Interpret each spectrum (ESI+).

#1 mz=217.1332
1. 130.028;85
2. 133.028;20
3. 147.055;289 (C8H7N2O+)
4. 157.100;13 (C12H13+)
5. 159.116;51 (C12H15+)
6. 161.095;15 (C11H13O+)
7. 175.111;20 (C12H15O+)
8. 175.148;12
9. 189.090;14
10. 189.127;19
11. 199.075;14
12. 199.111;15
13. 199.147;35
14. 217.134;999 (C13H17N2O+ (precursor))
ID: Likely formula C13H16N2O ([M+H]+, ion C13H17N2O+). Estimated probability 0.87. Eluted at 7.2 min.

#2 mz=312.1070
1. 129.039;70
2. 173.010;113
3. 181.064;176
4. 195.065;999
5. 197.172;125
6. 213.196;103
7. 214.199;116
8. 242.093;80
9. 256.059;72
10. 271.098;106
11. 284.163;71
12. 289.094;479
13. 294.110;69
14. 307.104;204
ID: Best ion formula, uncertain: C14H18NO7+. Eluted at 7.3 min.

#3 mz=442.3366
1. 59.047;254
2. 59.050;651 (C3H7O+)
3. 89.059;599 (C4H9O2+)
4. 103.075;793 (C5H11O2+)
5. 115.111;432 (C7H15O+)
6. 117.091;133 (C6H13O2+)
7. 131.107;125 (C7H15O2+)
8. 133.086;492 (C6H13O3+)
9. 147.102;128 (C7H15O3+)
10. 159.137;999 (C9H19O2+)
11. 177.112;355 (C8H17O4+)
12. 235.155;106
13. 401.113;273
14. 431.998;125
ID: Likely formula C21H44O8 ([M+NH4]+, ion C21H48NO8+). This scan alone may not settle the call. Estimated probability 0.88. Eluted at 7.5 min.

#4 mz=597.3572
1. 197.126;114 (C8H18N2NaO2+)
2. 223.105;107 (C9H16N2NaO3+)
3. 365.215;34
4. 397.241;999
5. 398.244;241
6. 399.246;23
7. 597.356;127 (C26H50N6NaO8+ (precursor))
ID: Best ion formula, uncertain: C26H50N6NaO8+. Estimated probability 0.58. Eluted at 7.7 min.
Ranked candidates for C26H50N6O8 [M+Na]+: COC(=O)NCCCCCCNC(=O)N(CCCCCCNC(=O)OC)C(=O)NCCCCCCNC(=O)OC (in silico): 6%; CC(=O)N(O)CCCCCNC(=O)CCC(=O)N(O)CCCCCCNC(=O)CCC(=O)N(O)CCCCCN: 5%; none of these: 89%

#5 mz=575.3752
1. 143.117;519 (C7H15N2O+)
2. 175.144;970 (C8H19N2O2+)
3. 201.123;121 (C9H17N2O3+)
4. 311.207;999
5. 343.233;582 (C16H31N4O4+)
6. 375.259;104 (C17H35N4O5+)
ID: Likely formula C26H50N6O8 ([M+H]+, ion C26H51N6O8+). Estimated probability 0.78. Eluted at 7.7 min.
Ranked candidates for C26H50N6O8 [M+H]+: COC(=O)NCCCCCCNC(=O)N(CCCCCCNC(=O)OC)C(=O)NCCCCCCNC(=O)OC (in silico): 12%; none of these: 88%

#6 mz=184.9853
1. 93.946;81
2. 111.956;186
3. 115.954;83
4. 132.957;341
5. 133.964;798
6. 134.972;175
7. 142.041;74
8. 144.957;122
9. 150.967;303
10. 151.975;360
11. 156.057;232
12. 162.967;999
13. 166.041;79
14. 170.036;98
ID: Reads as inorganic or metal-containing ion. Estimated probability 0.80. Eluted at 7.7 min.

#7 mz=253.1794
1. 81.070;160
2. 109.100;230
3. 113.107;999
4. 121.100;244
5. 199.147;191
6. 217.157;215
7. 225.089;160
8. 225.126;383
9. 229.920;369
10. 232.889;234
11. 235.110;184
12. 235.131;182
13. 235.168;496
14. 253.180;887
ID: The ion is C15H25O3+. Eluted at 7.9 min.

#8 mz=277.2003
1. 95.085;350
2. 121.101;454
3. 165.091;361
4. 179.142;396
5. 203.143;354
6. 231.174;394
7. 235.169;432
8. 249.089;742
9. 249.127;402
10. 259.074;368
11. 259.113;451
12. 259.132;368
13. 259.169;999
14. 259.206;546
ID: Best ion formula, uncertain: C14H29O5+. The call may need more than this one scan. Eluted at 8.0 min.

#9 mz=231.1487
1. 130.028;62
2. 147.055;250 (C8H7N2O+)
3. 157.100;13 (C12H13+)
4. 171.116;24 (C13H15+)
5. 173.096;18 (C12H13O+)
6. 185.131;28
7. 189.091;32
8. 189.127;24 (C13H17O+)
9. 203.106;18
10. 203.142;28
11. 207.023;14
12. 213.127;47
13. 213.163;16
14. 231.149;999 (C14H19N2O+ (precursor))
ID: Tentatively 4-cyano-N-hexylbenzamide, CCCCCCNC(=O)c1ccc(C#N)cc1 (C14H18N2O, [M+H]+). Estimated probability 0.51. Eluted at 8.1 min.
Ranked candidates for C14H18N2O [M+H]+: 4-cyano-N-hexylbenzamide, CCCCCCNC(=O)c1ccc(C#N)cc1: 51%; none of these: 49%

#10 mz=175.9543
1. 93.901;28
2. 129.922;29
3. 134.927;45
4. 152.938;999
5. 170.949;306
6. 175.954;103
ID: Reads as inorganic or metal-containing ion. Estimated probability 0.80. Eluted at 8.1 min.

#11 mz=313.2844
1. 81.069;139 (C6H9+)
2. 95.085;157 (C7H11+)
3. 102.127;184 (C6H16N+)
4. 105.033;135 (C7H5O+)
5. 109.101;382 (C8H13+)
6. 114.091;751 (C6H12NO+)
7. 173.116;157
8. 197.200;136 (C12H25N2+)
9. 198.185;706 (C12H24NO+)
10. 215.211;999 (C12H27N2O+)
11. 253.121;130
12. 268.263;163 (C17H34NO+)
13. 295.070;227
14. 295.168;163
ID: Best ion formula, uncertain: C18H37N2O2+. Estimated probability 0.83. Eluted at 8.2 min.
Ranked candidates for C18H36N2O2 [M+H]+: CC(C)(C)CC(=O)NCCCCCCNC(=O)CC(C)(C)C: 7%; N-[6-(hexanoylamino)hexyl]hexanamide, CCCCCC(=O)NCCCCCCNC(=O)CCCCC: 5%; 12-(hexanoylamino)dodecanamide, CCCCCC(=O)NCCCCCCCCCCCC(N)=O: 5%; CCCCCCCCCCCC(=O)NCCCCNC(C)=O (in silico): 3%; none of these: 80%

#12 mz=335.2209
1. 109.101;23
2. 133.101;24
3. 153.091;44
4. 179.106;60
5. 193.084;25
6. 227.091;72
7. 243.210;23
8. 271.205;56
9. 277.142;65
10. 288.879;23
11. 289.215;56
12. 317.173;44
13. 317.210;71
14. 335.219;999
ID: Mass differences fit H2O to 317.210, CH2O2 to 289.215, CH2O2 + H2O to 271.205. Small ions: 153.091 C9H13O2+, 133.101 C10H13+, 109.101 C8H13+. Eluted at 8.2 min.

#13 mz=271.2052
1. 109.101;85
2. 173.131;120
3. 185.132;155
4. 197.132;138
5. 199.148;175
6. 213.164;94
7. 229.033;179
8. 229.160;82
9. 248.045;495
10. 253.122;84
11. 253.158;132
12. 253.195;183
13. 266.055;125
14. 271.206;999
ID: The ion is C19H27O+. Eluted at 8.3 min.

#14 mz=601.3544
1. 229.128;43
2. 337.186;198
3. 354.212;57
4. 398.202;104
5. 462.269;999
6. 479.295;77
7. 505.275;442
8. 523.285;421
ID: Unknown. Eluted at 8.3 min.

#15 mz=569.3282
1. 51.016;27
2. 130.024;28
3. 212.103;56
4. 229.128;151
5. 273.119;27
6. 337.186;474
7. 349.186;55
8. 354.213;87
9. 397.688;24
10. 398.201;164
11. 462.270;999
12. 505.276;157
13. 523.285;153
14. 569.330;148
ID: Mass differences fit C2H6O to 523.285. Eluted at 8.3 min.

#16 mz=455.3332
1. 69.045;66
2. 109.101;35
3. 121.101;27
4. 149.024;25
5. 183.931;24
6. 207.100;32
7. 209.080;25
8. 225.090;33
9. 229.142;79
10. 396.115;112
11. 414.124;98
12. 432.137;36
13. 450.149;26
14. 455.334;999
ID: Small ions: 121.101 C9H13+, 109.101 C8H13+, 69.045 C3H5N2+. Eluted at 8.4 min.

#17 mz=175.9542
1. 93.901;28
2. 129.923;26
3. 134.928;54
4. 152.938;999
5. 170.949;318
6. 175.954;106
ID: Reads as inorganic or metal-containing ion. Estimated probability 0.80. Eluted at 8.6 min.

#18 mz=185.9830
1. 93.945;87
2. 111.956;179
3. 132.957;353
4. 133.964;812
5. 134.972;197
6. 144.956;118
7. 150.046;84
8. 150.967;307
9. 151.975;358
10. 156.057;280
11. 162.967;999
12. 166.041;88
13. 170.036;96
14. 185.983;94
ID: Reads as inorganic or metal-containing ion. Estimated probability 0.80. Eluted at 8.6 min.

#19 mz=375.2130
1. 81.070;15 (C6H9+)
2. 95.085;15 (C7H11+)
3. 133.101;10 (C10H13+)
4. 143.118;11
5. 193.083;13 (C9H14NaO3+)
6. 313.213;94 (C19H30NaO2+)
7. 315.193;27 (C18H28NaO3+)
8. 329.212;10
9. 331.187;16 (C18H28NaO4+)
10. 331.222;154 (C19H32NaO3+)
11. 333.068;10
12. 357.205;14
13. 357.244;21
14. 375.213;999 (C20H32NaO5+ (precursor))
ID: Best ion formula, uncertain: C20H32NaO5+. Estimated probability 0.83. Eluted at 8.8 min.

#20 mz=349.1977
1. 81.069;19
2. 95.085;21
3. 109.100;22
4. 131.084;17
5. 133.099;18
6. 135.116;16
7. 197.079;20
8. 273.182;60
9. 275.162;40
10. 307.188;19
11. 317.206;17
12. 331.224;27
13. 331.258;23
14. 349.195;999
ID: Mass differences fit C2H2O to 307.188. Small ions: 135.116 C10H15+, 95.085 C7H11+, 81.069 C6H9+. Eluted at 9.0 min.

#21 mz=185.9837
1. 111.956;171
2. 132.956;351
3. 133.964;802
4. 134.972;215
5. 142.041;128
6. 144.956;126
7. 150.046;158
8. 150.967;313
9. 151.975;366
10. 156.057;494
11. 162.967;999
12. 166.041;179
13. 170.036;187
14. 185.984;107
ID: Reads as inorganic or metal-containing ion. Estimated probability 0.80. Eluted at 9.0 min.

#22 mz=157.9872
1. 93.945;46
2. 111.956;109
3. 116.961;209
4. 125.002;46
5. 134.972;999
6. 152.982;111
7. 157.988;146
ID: Reads as inorganic or metal-containing ion. Estimated probability 0.80. Eluted at 9.1 min.

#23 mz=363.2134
1. 89.060;14
2. 95.085;18 (C7H11+)
3. 109.101;11 (C8H13+)
4. 120.965;20
5. 121.101;14 (C9H13+)
6. 123.116;10 (C9H15+)
7. 127.075;10 (C7H11O2+)
8. 133.101;6 (C10H13+)
9. 137.095;9 (C9H13O+)
10. 194.985;18
11. 243.175;7
12. 345.241;21
13. 345.279;12
14. 363.213;999 (C19H32NaO5+ (precursor))
ID: Best ion formula, uncertain: C19H32NaO5+. Another ion of the same compound would help confirm this. Estimated probability 0.77. Eluted at 9.3 min.

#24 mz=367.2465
1. 81.070;468 (C6H9+)
2. 95.085;532 (C7H11+)
3. 97.101;366 (C7H13+)
4. 105.069;328 (C8H9+)
5. 109.101;562 (C8H13+)
6. 121.101;628 (C9H13+)
7. 135.116;481 (C10H15+)
8. 181.052;334
9. 281.099;427
10. 297.010;999
11. 311.025;362
12. 325.038;342
13. 355.066;530
14. 365.074;628
ID: The ion is C21H35O5+. Estimated probability 0.94. Eluted at 9.7 min.

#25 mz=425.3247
1. 67.054;57 (C5H7+)
2. 69.069;65 (C5H9+)
3. 81.069;252 (C6H9+)
4. 83.085;190 (C6H11+)
5. 95.085;538 (C7H11+)
6. 97.101;303 (C7H13+)
7. 109.101;357 (C8H13+)
8. 111.116;168 (C8H15+)
9. 117.054;133 (C5H9O3+)
10. 123.116;243 (C9H15+)
11. 137.132;154 (C10H17+)
12. 151.148;67 (C11H19+)
13. 159.065;999 (C7H11O4+)
14. 267.268;64 (C18H35O+)
ID: Best ion formula, uncertain: C25H45O5+. Eluted at 10.0 min.

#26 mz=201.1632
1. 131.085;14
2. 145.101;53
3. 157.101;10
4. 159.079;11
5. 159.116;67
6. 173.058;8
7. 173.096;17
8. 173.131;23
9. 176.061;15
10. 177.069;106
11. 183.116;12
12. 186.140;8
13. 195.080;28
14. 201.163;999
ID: The ion is C15H21+. Eluted at 10.0 min.

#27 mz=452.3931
1. 57.070;56 (C4H9+)
2. 71.085;166 (C5H11+)
3. 85.101;154 (C6H13+)
4. 89.059;999
5. 97.100;82 (C7H13+)
6. 103.038;77 (C4H7O3+)
7. 107.070;129 (C4H11O3+)
8. 133.085;933
9. 151.096;118 (C6H15O4+)
10. 177.112;208
11. 239.149;414 (C10H23O6+)
12. 258.790;56
13. 338.215;77
14. 407.334;174 (C22H47O6+)
ID: [M+NH4]+ of C24H50O6; probably CCCCCCCCCCCCCCOCCOCCOCCOCCOCCO or a near isomer. Estimated probability 0.72. Eluted at 10.2 min.
Ranked candidates for C24H50O6 [M+NH4]+: CCCCCCCCCCCCCCOCCOCCOCCOCCOCCO: 72%; none of these: 28%

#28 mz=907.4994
1. 165.051;32 (C7H10NaO3+)
2. 375.835;25
3. 465.316;24 (C25H46NaO6+)
4. 483.327;90 (C25H48NaO7+)
5. 484.330;37
6. 565.367;98 (C30H54NaO8+)
7. 566.379;58
8. 616.385;27
9. 625.379;47 (C30H57O13+)
10. 626.390;37
11. 761.442;251 (C40H66NaO12+)
12. 762.446;339
13. 763.429;31
14. 907.499;999 (C46H76NaO16+ (precursor))
ID: Best ion formula, uncertain: C46H76NaO16+. Estimated probability 0.57. Eluted at 10.2 min.

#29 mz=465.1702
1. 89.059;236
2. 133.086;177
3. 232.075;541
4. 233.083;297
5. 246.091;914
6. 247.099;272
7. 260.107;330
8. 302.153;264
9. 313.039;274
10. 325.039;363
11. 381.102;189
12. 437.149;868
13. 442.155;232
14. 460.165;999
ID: Reads as metal adduct ion. Estimated probability 0.57. Eluted at 10.2 min.

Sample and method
Source given for the study: environmental samples
Mass spectrometer: LTQ Orbitrap Elite
Method: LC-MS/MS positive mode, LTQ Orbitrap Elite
Site: Border Field
Material: aerosol
Setting: coastal air
Latitude and longitude as deposited: 32.54 N, 117.12 W
Project: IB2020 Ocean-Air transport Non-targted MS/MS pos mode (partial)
